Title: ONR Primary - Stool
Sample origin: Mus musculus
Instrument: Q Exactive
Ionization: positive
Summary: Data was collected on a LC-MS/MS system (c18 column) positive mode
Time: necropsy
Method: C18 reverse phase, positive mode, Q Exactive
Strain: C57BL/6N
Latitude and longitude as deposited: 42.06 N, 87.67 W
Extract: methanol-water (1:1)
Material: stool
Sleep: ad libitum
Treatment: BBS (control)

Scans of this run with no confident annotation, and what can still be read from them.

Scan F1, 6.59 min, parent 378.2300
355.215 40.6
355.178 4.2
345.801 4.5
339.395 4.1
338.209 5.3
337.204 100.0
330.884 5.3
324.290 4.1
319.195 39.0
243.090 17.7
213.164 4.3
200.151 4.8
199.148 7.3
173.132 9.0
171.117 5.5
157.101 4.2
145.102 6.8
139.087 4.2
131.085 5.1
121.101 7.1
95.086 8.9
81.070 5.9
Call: Small ions: 173.132 C13H17+, 171.117 C13H15+, 145.102 C11H13+, 131.085 C10H11+, 121.101 C9H13+, 95.086 C7H11+, 81.070 C6H9+.

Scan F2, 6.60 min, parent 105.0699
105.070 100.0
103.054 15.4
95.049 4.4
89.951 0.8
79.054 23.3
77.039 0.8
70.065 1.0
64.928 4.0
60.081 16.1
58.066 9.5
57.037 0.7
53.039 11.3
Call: Composition C8H9+; not identified further.

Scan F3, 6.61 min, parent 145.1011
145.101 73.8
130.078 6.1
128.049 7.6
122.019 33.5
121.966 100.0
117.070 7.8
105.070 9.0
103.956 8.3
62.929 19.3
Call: Tentative composition C11H13+. Possibly formed in the source. Some main peaks are unassigned, so the spectrum may be mixed.
